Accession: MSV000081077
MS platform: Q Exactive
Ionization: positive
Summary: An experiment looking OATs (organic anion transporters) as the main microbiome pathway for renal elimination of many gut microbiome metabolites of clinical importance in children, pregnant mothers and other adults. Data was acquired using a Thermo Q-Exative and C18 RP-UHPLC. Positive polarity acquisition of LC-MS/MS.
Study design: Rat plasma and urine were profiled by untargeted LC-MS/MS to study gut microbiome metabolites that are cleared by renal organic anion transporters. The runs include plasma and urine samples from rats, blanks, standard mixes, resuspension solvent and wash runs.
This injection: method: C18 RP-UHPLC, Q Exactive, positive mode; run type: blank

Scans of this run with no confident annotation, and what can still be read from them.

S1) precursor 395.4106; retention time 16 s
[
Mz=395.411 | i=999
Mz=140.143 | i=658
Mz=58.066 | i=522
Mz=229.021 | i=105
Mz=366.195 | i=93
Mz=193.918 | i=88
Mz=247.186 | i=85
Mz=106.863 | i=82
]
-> [M+H]+ of C24H50N4; best candidate, uncertain: HALS: 61260-55-7, CC1(C)CC(NCCCCCCNC2CC(C)(C)NC(C)(C)C2)CC(C)(C)N1. Estimated probability 0.51.
Peaks:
58.066 = C3H8N+
140.143 = C9H18N+
395.411 = C24H51N4+ precursor
Possible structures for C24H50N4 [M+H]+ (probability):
HALS: 61260-55-7, CC1(C)CC(NCCCCCCNC2CC(C)(C)NC(C)(C)C2)CC(C)(C)N1 (0.51)
none of these (0.49)

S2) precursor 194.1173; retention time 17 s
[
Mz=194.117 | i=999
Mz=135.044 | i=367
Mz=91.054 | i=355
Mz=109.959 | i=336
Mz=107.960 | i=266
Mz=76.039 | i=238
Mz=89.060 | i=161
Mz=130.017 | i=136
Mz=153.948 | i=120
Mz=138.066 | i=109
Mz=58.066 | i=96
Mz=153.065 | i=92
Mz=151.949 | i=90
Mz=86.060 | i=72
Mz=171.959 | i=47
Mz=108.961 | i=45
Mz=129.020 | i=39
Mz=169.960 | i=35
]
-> Ion formula C11H16NO2+; adduct and structure open. This scan alone may not settle the call. Estimated probability 0.98.
Peaks:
58.066 = C3H8N+
76.039 = C2H6NO2+
86.060 = C4H8NO+
91.054 = C7H7+
135.044 = C8H7O2+ loss of C3H9N
194.117 = C11H16NO2+ precursor

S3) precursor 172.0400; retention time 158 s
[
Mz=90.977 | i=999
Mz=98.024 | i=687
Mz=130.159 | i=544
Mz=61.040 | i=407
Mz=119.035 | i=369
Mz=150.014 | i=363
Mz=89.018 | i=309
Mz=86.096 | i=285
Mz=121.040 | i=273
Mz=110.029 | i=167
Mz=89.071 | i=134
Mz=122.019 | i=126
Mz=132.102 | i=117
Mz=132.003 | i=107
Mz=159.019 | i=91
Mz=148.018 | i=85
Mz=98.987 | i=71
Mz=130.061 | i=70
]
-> No confident formula. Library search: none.

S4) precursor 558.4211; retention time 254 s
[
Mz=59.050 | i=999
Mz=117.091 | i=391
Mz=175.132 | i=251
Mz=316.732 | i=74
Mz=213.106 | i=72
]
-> Ion formula probably C27H60NO10+. Estimated probability 0.81.
Peaks:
59.050 = C3H7O+
117.091 = C6H13O2+
175.132 = C9H19O3+
Possible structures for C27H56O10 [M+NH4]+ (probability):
PPG (9), CC(O)COC(C)COC(C)COC(C)COC(C)COC(C)COC(C)COC(C)COC(C)CO (0.37)
none of these (0.63)

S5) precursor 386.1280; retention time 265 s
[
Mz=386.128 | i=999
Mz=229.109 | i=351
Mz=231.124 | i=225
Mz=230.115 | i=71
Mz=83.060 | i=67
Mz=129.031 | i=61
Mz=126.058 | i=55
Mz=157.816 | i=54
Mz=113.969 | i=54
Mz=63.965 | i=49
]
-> Likely formula C18H19N5O3S ([M+H]+, ion C18H20N5O3S+). This scan alone may not settle the call. Estimated probability 0.93.
Peaks:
83.060 = C4H7N2+
229.109 = C12H13N4O+
231.124 = C12H15N4O+
386.128 = C18H20N5O3S+ precursor
Possible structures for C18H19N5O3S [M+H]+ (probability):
Nc1ccc(S(=O)(=O)Nc2nc3ccccc3nc2N2CCOCC2)cc1 (0.10)
none of these (0.90)
